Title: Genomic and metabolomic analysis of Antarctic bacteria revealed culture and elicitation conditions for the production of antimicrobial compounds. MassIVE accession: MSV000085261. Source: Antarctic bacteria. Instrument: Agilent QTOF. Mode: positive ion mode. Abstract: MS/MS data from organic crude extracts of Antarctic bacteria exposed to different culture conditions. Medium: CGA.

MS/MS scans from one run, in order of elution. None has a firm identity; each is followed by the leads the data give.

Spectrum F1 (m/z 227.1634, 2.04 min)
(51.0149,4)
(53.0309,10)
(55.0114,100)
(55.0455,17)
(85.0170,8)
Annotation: Ion formula C13H23O3+; adduct and structure open. A better scan would help confirm this. Some main peaks are unassigned, so the spectrum may be mixed.

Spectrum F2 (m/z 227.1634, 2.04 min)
(51.0202,9)
(55.0161,100) = C3H3O+ (loss of C10H20O2)
(57.0341,31) = C3H5O+ (loss of C10H18O2)
(77.0379,10) = C6H5+ (loss of C7H18O3)
(91.0558,4)
Annotation: Ion formula probably C13H23O3+. (p = 0.69)

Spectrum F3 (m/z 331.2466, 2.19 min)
(53.0387,6) = C4H5+
(55.0179,12) = C3H3O+
(55.0542,100) = C4H7+
(56.0568,8)
(67.0535,5) = C5H7+
(69.0688,13) = C5H9+
(79.0516,6)
(81.0700,8) = C6H9+
(105.0671,5)
Annotation: C18H35O5+; most likely C18H34O5 as [M+H]+. No structure assigned. (p = 0.85).
Candidates for C18H34O5 [M+H]+, with the chance of each: 9-(9-hydroxynonoxy)-9-oxononanoic acid, O=C(O)CCCCCCCC(=O)OCCCCCCCCCO, p=0.10; 9-(9-hydroxynonanoyloxy)nonanoic acid, O=C(O)CCCCCCCCOC(=O)CCCCCCCCO, p=0.06; 10-(8-hydroxyoctoxy)-10-oxodecanoic acid, O=C(O)CCCCCCCCC(=O)OCCCCCCCCO, p=0.06; O=C(O)CCCCCCC(=O)OCCCCCCCCCCO (in silico), p=0.04; other, p=0.74

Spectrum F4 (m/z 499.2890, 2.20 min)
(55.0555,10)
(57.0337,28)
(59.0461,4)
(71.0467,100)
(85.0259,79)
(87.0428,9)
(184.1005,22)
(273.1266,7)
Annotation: Ion formula C24H44NaO9+; adduct and structure open. This ion alone may not settle the call.

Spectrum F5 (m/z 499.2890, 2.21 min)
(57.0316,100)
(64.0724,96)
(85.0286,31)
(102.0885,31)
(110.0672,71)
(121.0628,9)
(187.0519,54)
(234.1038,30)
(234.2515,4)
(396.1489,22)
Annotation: Ion formula C24H44NaO9+; adduct and structure open. This ion alone may not settle the call.

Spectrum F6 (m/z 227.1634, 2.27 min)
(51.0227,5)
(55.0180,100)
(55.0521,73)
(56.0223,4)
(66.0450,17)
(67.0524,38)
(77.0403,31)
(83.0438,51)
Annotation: Ion formula C13H23O3+; adduct and structure open. A better scan would help confirm this. Some main peaks are unassigned, so the spectrum may be mixed.

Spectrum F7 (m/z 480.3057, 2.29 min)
(55.0532,100) = C4H7+
(57.0316,33)
(62.0599,8) = C2H8NO+
(67.0549,11) = C5H7+
(69.0699,18) = C5H9+
(72.0419,6)
(77.0380,4) = C6H5+
(80.9717,7) = H2O3P+
(81.0672,12)
(83.0846,12) = C6H11+
(91.0560,9)
(95.0849,5) = C7H11+
(98.0942,7)
(98.9810,13)
(106.0004,7)
(134.0969,17) = C9H12N+
(147.0504,4)
(167.0718,16)
(167.1104,7)
(168.0765,37) = C5H15NO3P+
(169.0816,8)
(176.0178,7)
(181.0585,9)
(183.0875,29)
(184.0943,7) = C9H14NO3+
(194.0831,5)
(201.0611,10)
(210.1003,29)
(211.1076,5) = C8H20O4P+
(213.1017,8)
(214.0518,5)
(226.0517,5)
(244.0849,4)
(270.2133,10)
(286.1539,5)
(286.2841,6)
Annotation: Likely the lipid LPE 18:1 (C23H46NO7P, [M+H]+). A better scan would help confirm this. (p = 0.75)

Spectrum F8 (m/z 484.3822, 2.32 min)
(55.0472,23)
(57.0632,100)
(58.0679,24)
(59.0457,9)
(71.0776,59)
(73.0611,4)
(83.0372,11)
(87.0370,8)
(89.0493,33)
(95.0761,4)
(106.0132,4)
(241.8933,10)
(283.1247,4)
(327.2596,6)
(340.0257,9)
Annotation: Ion formula C24H54NO8+; adduct and structure open. A better scan would help confirm this. Some main peaks are unassigned, so the spectrum may be mixed.

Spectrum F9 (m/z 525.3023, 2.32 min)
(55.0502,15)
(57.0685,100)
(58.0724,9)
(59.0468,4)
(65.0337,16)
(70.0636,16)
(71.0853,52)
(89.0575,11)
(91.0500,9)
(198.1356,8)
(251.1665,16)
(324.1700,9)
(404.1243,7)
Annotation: Fragments with one fitting formula: 71.0853 C5H11+, 70.0636 C4H8N+, 57.0685 C4H9+. Possible markers: 70.0636 (proline immonium). Formula: undetermined. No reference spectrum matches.

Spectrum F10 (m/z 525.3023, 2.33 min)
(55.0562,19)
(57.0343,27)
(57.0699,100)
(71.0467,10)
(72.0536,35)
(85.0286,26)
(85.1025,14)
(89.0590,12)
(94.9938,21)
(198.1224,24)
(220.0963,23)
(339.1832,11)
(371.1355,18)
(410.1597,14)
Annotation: Fragments with one fitting formula: 89.0590 C4H9O2+, 85.1025 C6H13+, 85.0286 C4H5O2+, 57.0699 C4H9+, 57.0343 C3H5O+. Formula: undetermined. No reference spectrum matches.

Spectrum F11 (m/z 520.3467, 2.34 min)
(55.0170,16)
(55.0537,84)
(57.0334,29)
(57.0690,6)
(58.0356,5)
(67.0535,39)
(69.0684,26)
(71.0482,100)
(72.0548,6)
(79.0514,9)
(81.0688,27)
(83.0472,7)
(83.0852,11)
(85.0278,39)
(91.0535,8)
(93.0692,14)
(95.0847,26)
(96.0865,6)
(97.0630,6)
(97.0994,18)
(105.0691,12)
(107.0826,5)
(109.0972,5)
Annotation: Fragments with one fitting formula: 97.0994 C7H13+, 83.0852 C6H11+, 69.0684 C5H9+, 57.0690 C4H9+, 57.0334 C3H5O+, 55.0537 C4H7+, 55.0170 C3H3O+. Formula: undetermined. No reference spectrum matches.

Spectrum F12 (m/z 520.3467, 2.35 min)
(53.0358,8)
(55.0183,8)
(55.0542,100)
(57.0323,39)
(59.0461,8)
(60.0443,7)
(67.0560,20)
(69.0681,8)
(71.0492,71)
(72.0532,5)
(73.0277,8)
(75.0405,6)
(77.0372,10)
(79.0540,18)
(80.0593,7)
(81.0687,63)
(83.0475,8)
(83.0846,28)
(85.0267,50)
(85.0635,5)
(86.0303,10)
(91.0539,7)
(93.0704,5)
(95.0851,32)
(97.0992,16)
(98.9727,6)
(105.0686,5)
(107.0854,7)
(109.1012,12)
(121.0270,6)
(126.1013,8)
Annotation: Fragments with one fitting formula: 109.1012 C8H13+, 107.0854 C8H11+, 83.0846 C6H11+, 79.0540 C6H7+, 73.0277 C3H5O2+, 69.0681 C5H9+, 60.0443 C2H6NO+, 57.0323 C3H5O+, 55.0542 C4H7+, 55.0183 C3H3O+. Candidate ion formulas, none certain: C26H50NO9+ 0.47. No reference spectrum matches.

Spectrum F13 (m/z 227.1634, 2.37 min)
(51.0252,12)
(55.0180,100) = C3H3O+ (loss of C10H20O2)
(55.0511,26)
(57.0329,32) = C3H5O+ (loss of C10H18O2)
(69.0705,41) = C5H9+ (loss of C8H14O3)
Annotation: C13H23O3+; most likely C13H22O3 as [M+H]+. No structure assigned. (p = 0.71)

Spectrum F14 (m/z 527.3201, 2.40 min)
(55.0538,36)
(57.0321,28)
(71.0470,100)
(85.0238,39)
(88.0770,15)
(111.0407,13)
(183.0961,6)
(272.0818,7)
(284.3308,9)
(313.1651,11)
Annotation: Ion formula C26H48NaO9+; adduct and structure open. This ion alone may not settle the call.

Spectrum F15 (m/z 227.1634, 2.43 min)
(53.0398,21) = C4H5+ (loss of C9H18O3)
(55.0184,100) = C3H3O+ (loss of C10H20O2)
(57.0330,44) = C3H5O+ (loss of C10H18O2)
Annotation: C13H23O3+; most likely C13H22O3 as [M+H]+. No structure assigned. (p = 0.75)

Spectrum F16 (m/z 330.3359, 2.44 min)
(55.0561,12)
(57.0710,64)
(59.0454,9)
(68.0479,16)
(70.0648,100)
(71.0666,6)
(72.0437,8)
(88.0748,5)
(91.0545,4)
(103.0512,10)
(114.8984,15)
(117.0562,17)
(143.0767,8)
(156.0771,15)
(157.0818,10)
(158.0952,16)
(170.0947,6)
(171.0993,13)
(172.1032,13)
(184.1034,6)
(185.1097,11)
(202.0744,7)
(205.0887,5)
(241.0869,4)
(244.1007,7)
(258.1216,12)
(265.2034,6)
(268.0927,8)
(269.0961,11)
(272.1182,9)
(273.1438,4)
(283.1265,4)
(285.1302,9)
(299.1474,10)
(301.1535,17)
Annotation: Ion formula C20H44NO2+; adduct and structure open.
